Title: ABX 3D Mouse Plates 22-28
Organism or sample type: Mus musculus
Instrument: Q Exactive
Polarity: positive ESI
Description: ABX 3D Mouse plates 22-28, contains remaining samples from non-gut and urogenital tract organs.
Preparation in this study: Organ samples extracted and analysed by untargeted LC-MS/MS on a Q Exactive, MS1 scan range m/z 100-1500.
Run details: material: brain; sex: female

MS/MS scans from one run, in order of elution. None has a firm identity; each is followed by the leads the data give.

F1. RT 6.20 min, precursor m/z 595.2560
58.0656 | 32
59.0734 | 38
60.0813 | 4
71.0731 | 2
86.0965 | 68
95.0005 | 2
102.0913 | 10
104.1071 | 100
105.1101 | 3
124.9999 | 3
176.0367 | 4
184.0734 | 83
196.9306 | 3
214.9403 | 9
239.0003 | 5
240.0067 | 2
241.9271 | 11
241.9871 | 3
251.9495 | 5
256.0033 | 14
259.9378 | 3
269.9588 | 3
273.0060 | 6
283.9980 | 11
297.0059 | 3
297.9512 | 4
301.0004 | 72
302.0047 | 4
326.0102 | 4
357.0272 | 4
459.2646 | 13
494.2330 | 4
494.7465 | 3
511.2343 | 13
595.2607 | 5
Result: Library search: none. Formula: undetermined. Low-mass fragments fit 104.1071 C5H14NO+, 102.0913 C5H12NO+, 86.0965 C5H12N+, 58.0656 C3H8N+. Often a marker: 104.1071 (choline); isomers are possible.

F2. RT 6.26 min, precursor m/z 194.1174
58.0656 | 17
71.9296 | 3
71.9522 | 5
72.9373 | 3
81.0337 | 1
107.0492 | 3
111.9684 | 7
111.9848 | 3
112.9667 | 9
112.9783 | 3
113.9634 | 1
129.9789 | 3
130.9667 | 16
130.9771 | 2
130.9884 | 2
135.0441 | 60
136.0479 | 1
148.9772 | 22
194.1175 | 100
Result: [M]+ of C11H16NO2; best candidate, uncertain: (4-carboxyphenyl)methyl-trimethylazanium, C[N+](C)(C)Cc1ccc(C(=O)O)cc1. (p = 0.53).
Peak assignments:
58.0656 = C3H8N+ (C8H8O2 lost)
107.0492 = C7H7O+ (C4H9NO lost)
135.0441 = C8H7O2+ (C3H9N lost)
194.1175 = C11H16NO2+ (precursor)
Ranked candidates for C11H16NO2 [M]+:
(4-carboxyphenyl)methyl-trimethylazanium, C[N+](C)(C)Cc1ccc(C(=O)O)cc1 (0.53)
none of these (0.47)

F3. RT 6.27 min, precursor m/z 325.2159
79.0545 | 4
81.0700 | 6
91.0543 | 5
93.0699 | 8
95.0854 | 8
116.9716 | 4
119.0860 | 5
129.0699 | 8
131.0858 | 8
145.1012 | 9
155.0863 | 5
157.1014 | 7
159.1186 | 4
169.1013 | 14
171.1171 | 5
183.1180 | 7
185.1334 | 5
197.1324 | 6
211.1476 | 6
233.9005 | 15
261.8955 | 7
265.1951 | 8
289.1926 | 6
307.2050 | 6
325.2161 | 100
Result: Composition C22H29O2+; not identified further. (p = 1.00).
Peak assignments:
79.0545 = C6H7+
81.0700 = C6H9+
91.0543 = C7H7+
93.0699 = C7H9+
95.0854 = C7H11+
119.0860 = C9H11+
129.0699 = C10H9+ (C12H20O2 lost)
131.0858 = C10H11+ (C12H18O2 lost)
145.1012 = C11H13+ (C11H16O2 lost)
155.0863 = C12H11+ (C10H18O2 lost)
157.1014 = C12H13+ (C10H16O2 lost)
169.1013 = C13H13+ (C9H16O2 lost)
171.1171 = C13H15+ (C9H14O2 lost)
185.1334 = C14H17+ (C8H12O2 lost)
197.1324 = C15H17+ (C7H12O2 lost)
211.1476 = C16H19+ (C6H10O2 lost)
265.1951 = C20H25+ (C2H4O2 lost)
307.2050 = C22H27O+ (H2O lost)
325.2161 = C22H29O2+ (precursor)

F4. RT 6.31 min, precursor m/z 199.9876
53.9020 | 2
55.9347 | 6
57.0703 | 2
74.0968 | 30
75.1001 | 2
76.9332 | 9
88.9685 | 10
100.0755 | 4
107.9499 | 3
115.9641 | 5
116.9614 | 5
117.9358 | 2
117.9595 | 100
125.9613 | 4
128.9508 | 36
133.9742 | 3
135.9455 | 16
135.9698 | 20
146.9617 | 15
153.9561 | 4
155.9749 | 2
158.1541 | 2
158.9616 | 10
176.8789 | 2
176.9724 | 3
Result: Reads as inorganic or metal-containing ion. (p = 0.80)

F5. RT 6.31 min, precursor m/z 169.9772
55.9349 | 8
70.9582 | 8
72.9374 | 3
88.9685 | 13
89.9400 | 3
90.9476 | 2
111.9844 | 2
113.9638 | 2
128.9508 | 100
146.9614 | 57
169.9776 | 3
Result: Reads as inorganic or metal-containing ion. (p = 0.80)

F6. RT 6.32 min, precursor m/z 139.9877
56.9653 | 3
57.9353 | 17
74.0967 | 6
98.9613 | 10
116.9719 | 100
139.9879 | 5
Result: Reads as inorganic or metal-containing ion. This scan alone may not settle the call. (p = 0.78)

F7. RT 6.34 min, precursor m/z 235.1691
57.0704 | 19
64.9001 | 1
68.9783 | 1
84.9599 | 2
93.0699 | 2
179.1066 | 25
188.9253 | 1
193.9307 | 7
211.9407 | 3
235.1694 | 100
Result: [M+H]+ of C15H22O2, probably 3,5-Ditert-butyl-4-hydroxybenzaldehyde, CC(C)(C)c1cc(C=O)cc(C(C)(C)C)c1O. (p = 0.76).
Peak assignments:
57.0704 = C4H9+ (C11H14O2 lost)
93.0699 = C7H9+ (C8H14O2 lost)
179.1066 = C11H15O2+ (C4H8 lost)
235.1694 = C15H23O2+ (precursor)
Ranked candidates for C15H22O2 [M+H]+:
3,5-Ditert-butyl-4-hydroxybenzaldehyde, CC(C)(C)c1cc(C=O)cc(C(C)(C)C)c1O (0.76)
3,5-Di-tert-butylsalicylaldehyde, CC(C)(C)c1cc(C=O)c(O)c(C(C)(C)C)c1 (0.11)
none of these (0.13)

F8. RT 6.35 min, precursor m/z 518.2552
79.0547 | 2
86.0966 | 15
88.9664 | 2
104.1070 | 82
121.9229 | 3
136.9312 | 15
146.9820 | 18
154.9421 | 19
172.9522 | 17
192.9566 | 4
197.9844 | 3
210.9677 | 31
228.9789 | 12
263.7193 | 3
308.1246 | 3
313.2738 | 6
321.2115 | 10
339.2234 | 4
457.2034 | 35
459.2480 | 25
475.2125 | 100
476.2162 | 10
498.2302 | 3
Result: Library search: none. Formula: undetermined. Low-mass fragments fit 104.1070 C5H14NO+, 86.0966 C5H12N+. Often a marker: 104.1070 (choline), 86.0966 (leucine or isoleucine immonium); isomers are possible.

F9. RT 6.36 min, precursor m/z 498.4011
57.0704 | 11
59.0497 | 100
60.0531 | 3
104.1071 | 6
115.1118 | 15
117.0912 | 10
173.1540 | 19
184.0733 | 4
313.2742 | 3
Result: Ion C25H56NO8+, likely [M+NH4]+ of C25H52O8; structure open. Class: Organooxygen compounds. This scan alone may not settle the call. (p = 0.87).
Peak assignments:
57.0704 = C4H9+
59.0497 = C3H7O+
115.1118 = C7H15O+
117.0912 = C6H13O2+
173.1540 = C10H21O2+
Ranked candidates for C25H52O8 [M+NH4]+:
CCCCOCC(C)OCC(C)OCC(C)OCC(C)OCC(C)OCC(C)OCC(C)O (0.21)
CCCCOC(C)COC(C)COC(C)COC(C)COC(C)COC(C)COC(C)CO (0.06)
none of these (0.73)

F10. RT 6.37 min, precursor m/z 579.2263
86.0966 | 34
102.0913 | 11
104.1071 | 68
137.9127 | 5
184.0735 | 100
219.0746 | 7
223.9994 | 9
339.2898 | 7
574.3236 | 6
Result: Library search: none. Formula: undetermined. Low-mass fragments fit 104.1071 C5H14NO+, 102.0913 C5H12NO+, 86.0966 C5H12N+. Often a marker: 104.1071 (choline); isomers are possible.

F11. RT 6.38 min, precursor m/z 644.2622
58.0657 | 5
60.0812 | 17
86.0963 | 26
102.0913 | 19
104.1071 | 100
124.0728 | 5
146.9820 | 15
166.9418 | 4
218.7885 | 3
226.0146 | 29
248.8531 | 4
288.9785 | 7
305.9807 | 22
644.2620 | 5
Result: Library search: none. Formula: undetermined. Low-mass fragments fit 104.1071 C5H14NO+, 102.0913 C5H12NO+, 86.0963 C5H12N+, 60.0812 C3H10N+. Often a marker: 104.1071 (choline), 86.0963 (leucine or isoleucine immonium); isomers are possible.

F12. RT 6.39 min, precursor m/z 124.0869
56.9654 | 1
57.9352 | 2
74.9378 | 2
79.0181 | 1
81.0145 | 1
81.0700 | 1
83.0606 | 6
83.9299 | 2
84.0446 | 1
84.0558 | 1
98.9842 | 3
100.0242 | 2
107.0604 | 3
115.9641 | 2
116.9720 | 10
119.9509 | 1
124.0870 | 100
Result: Composition C6H10N3+; not identified further.

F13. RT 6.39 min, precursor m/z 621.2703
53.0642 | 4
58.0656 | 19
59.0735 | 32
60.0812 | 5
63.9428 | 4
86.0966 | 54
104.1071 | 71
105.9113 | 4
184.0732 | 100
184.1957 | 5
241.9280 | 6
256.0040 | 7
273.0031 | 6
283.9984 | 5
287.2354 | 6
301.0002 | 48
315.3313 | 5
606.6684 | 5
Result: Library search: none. Formula: undetermined. Low-mass fragments fit 104.1071 C5H14NO+, 86.0966 C5H12N+, 60.0812 C3H10N+, 58.0656 C3H8N+. Often a marker: 104.1071 (choline); isomers are possible.

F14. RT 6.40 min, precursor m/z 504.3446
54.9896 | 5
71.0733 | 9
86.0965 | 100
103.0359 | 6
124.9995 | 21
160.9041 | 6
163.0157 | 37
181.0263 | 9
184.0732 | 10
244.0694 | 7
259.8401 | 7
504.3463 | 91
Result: Ion formula probably C26H51NO6P+. Class: Glycerophospholipids. (p = 0.84).
Peak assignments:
86.0965 = C5H12N+
124.9995 = C2H6O4P+
163.0157 = C5H8O4P+
181.0263 = C5H10O5P+
184.0732 = C5H15NO4P+
504.3463 = C26H51NO6P+ (precursor)

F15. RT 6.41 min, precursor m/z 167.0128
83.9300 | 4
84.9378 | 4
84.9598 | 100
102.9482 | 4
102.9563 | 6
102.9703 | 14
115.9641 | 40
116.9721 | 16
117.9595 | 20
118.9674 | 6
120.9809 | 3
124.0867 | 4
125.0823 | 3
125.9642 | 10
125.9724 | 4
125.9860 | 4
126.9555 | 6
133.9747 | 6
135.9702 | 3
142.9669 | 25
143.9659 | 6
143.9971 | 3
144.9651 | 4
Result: Reads as inorganic or metal-containing ion. (p = 0.80)
